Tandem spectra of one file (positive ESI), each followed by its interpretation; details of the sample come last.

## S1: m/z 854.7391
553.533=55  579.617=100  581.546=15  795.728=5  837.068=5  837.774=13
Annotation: Composition C51H100NO8+; not identified further. This scan alone may not settle the call. Eluted at 68.2 min.

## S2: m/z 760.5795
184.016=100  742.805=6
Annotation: A weak lead: PC 34:1, C42H82NO8P, [M+H]+. This scan alone may not settle the call. Eluted at 68.6 min.
Peak formulas, by exact mass: 184.016 = C7H7NO3P+

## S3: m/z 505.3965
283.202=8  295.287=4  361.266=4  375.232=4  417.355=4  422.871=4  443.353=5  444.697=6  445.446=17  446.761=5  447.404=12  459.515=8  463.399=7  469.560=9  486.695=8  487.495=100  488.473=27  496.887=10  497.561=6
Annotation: Best ion formula, uncertain: C30H53N2O4+. This scan alone may not settle the call. Eluted at 68.5 min.

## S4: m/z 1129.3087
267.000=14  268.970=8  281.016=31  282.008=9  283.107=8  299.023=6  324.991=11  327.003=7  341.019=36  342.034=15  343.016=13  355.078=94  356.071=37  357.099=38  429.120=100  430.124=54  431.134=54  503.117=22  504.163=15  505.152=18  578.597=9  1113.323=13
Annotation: Reads as siloxane background ion. This scan alone may not settle the call. Eluted at 68.9 min.

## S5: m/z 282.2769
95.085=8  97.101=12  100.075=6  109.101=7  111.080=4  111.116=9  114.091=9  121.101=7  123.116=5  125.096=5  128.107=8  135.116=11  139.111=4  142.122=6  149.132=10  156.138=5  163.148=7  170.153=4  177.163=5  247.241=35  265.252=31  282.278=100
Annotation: A weak lead: FA 18:1 amide, C18H35NO, [M+H]+. Eluted at 69.2 min.
Peak formulas, by exact mass: 282.278 = precursor | 265.252 = C18H33O+ (NH3 lost) | 247.241 = C18H31+ (H2O + NH3 lost) | 170.153 = C10H20NO+ (C8H16 lost) | 156.138 = C9H18NO+ (C9H18 lost) | 149.132 = C11H17+ (C7H19NO lost) | 142.122 = C8H16NO+ (C10H20 lost) | 139.111 = C9H15O+ (C9H21N lost) | 135.116 = C10H15+ (C8H21NO lost) | 128.107 = C7H14NO+ (C11H22 lost) | 125.096 = C8H13O+ (C10H23N lost) | 123.116 = C9H15+ (C9H21NO lost) | 121.101 = C9H13+ (C9H23NO lost) | 114.091 = C6H12NO+ (C12H24 lost) | 111.116 = C8H15+ (C10H21NO lost) | 111.080 = C7H11O+ (C11H25N lost) | 109.101 = C8H13+ (C10H23NO lost) | 100.075 = C5H10NO+ (C13H26 lost) | 97.101 = C7H13+ (C11H23NO lost) | 95.085 = C7H11+ (C11H25NO lost)

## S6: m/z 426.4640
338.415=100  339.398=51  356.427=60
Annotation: Composition C28H60NO+; not identified further. This scan alone may not settle the call. Eluted at 68.4 min.

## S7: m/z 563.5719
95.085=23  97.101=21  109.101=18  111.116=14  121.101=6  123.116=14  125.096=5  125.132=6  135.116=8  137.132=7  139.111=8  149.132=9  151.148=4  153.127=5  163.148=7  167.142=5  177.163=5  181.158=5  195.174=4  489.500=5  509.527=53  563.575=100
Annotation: Best ion formula, uncertain: C38H75O2+. This scan alone may not settle the call. Eluted at 69.0 min.
Peak formulas, by exact mass: 563.575 = precursor | 509.527 = C34H69O2+ (C4H6 lost) | 489.500 = C34H65O+ (C4H10O lost) | 195.174 = C13H23O+ | 181.158 = C12H21O+ | 177.163 = C13H21+ | 167.142 = C11H19O+ | 163.148 = C12H19+ | 153.127 = C10H17O+ | 151.148 = C11H19+ | 149.132 = C11H17+ | 139.111 = C9H15O+ | 137.132 = C10H17+ | 135.116 = C10H15+ | 125.132 = C9H17+ | 125.096 = C8H13O+ | 123.116 = C9H15+ | 121.101 = C9H13+ | 111.116 = C8H15+ | 109.101 = C8H13+ | 97.101 = C7H13+ | 95.085 = C7H11+

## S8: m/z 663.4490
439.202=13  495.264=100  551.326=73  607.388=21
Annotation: [M+H]+ of C42H63O4P; probably Tris(2,4-di-tert-butylphenyl)phosphate, CC(C)(C)c1ccc(OP(=O)(Oc2ccc(C(C)(C)C)cc2C(C)(C)C)Oc2ccc(C(C)(C)C)cc2C(C)(C)C)c(C(C)(C)C)c1 or a near isomer. Eluted at 69.1 min.
Peak formulas, by exact mass: 607.388 = C38H56O4P+ (C4H8 lost) | 551.326 = C34H48O4P+ (C8H16 lost) | 495.264 = C30H40O4P+ (C12H24 lost) | 439.202 = C26H32O4P+
Possible structures for C42H63O4P [M+H]+ (probability): 0.40 Tris(2,4-di-tert-butylphenyl)phosphate, CC(C)(C)c1ccc(OP(=O)(Oc2ccc(C(C)(C)C)cc2C(C)(C)C)Oc2ccc(C(C)(C)C)cc2C(C)(C)C)c(C(C)(C)C)c1 | 0.04 tris(3,5-ditert-butylphenyl) phosphate, CC(C)(C)c1cc(OP(=O)(Oc2cc(C(C)(C)C)cc(C(C)(C)C)c2)Oc2cc(C(C)(C)C)cc(C(C)(C)C)c2)cc(C(C)(C)C)c1 | 0.56 not listed

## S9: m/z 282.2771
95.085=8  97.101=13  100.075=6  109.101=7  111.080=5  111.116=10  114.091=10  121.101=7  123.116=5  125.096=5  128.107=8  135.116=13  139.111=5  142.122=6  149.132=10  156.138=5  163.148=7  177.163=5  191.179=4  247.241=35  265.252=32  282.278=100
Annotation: A weak lead: FA 18:1 amide, C18H35NO, [M+H]+. Eluted at 68.2 min.
Peak formulas, by exact mass: 282.278 = precursor | 265.252 = C18H33O+ (NH3 lost) | 247.241 = C18H31+ (H2O + NH3 lost) | 156.138 = C9H18NO+ (C9H18 lost) | 149.132 = C11H17+ (C7H19NO lost) | 142.122 = C8H16NO+ (C10H20 lost) | 139.111 = C9H15O+ (C9H21N lost) | 135.116 = C10H15+ (C8H21NO lost) | 128.107 = C7H14NO+ (C11H22 lost) | 125.096 = C8H13O+ (C10H23N lost) | 123.116 = C9H15+ (C9H21NO lost) | 121.101 = C9H13+ (C9H23NO lost) | 114.091 = C6H12NO+ (C12H24 lost) | 111.116 = C8H15+ (C10H21NO lost) | 111.080 = C7H11O+ (C11H25N lost) | 109.101 = C8H13+ (C10H23NO lost) | 100.075 = C5H10NO+ (C13H26 lost) | 97.101 = C7H13+ (C11H23NO lost) | 95.085 = C7H11+ (C11H25NO lost)

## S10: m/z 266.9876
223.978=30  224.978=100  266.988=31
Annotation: Reads as inorganic or metal-containing ion. Eluted at 69.2 min.

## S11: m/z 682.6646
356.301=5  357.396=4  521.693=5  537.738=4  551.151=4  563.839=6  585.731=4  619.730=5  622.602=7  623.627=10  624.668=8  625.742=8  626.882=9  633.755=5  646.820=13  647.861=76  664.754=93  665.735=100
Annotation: Reads as inorganic or metal-containing ion. Eluted at 68.5 min.

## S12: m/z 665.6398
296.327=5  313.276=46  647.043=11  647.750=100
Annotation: Best ion formula, uncertain: C43H85O4+. Much of the strong signal is not assigned to this ion. Eluted at 68.2 min.

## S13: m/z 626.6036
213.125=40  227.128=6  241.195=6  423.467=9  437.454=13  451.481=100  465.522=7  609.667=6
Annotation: Best ion formula, uncertain: C39H80NO4+. This scan alone may not settle the call. Much of the strong signal is not assigned to this ion. Eluted at 68.8 min.

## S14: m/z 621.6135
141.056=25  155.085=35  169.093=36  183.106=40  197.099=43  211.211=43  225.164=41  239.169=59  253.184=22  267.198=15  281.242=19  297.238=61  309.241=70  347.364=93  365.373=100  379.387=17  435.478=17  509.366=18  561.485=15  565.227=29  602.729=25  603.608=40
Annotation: Neutral losses: H2O to 603.608. Low-mass fragments fit 155.085 C12H11+. Formula: undetermined. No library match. Eluted at 68.3 min.

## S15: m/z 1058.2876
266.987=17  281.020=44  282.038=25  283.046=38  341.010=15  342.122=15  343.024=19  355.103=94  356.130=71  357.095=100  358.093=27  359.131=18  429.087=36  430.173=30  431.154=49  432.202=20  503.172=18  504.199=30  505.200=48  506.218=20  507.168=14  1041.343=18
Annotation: Reads as siloxane background ion. This scan alone may not settle the call. Eluted at 68.3 min.

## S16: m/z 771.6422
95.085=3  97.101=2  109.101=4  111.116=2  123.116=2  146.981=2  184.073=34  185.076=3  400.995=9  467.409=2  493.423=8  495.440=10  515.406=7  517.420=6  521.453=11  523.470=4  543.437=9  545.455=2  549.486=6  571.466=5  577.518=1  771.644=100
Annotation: Low-mass fragments fit 123.116 C9H15+, 109.101 C8H13+, 97.101 C7H13+, 95.085 C7H11+. Formula: undetermined. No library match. Eluted at 68.9 min.

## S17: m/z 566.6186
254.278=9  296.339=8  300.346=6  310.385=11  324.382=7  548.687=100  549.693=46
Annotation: Reads as inorganic or metal-containing ion. This scan alone may not settle the call. Eluted at 69.2 min.

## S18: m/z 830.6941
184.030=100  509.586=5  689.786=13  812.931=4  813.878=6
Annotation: A weak lead: PC O-40:1, C48H96NO7P, [M+H]+. This scan alone may not settle the call. Eluted at 69.0 min.

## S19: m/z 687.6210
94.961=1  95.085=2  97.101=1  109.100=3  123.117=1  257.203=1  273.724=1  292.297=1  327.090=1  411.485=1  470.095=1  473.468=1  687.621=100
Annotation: Best ion formula, uncertain: C43H84NaO4+. This ion alone may not settle the call. Eluted at 68.2 min.
Peak formulas, by exact mass: 687.621 = precursor | 473.468 = C31H62NaO+ | 123.117 = C9H15+ | 109.100 = C8H13+ | 97.101 = C7H13+ | 95.085 = C7H11+

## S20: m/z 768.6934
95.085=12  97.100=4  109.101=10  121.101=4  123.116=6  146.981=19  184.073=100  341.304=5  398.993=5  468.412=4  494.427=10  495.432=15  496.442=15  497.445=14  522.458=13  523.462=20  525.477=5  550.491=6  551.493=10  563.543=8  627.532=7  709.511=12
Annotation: Low-mass fragments fit 123.116 C9H15+, 109.101 C8H13+, 95.085 C7H11+. Formula: undetermined. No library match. Eluted at 68.8 min.

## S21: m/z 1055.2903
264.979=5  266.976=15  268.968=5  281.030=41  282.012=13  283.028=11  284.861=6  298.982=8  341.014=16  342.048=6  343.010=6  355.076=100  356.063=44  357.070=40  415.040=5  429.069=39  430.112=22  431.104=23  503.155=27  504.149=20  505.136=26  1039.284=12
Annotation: Reads as siloxane background ion. This scan alone may not settle the call. Eluted at 68.2 min.

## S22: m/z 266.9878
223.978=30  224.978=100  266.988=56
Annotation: Reads as inorganic or metal-containing ion. Eluted at 68.1 min.

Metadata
Organism or sample type: Homo sapiens
MS platform: LTQ Orbitrap Velos
Material: Calu-3 2B4 cells
Time: 3 hours
Method: lipidomics, positive mode
Treatment: MERS-CoV delta16 mutant infection
Project: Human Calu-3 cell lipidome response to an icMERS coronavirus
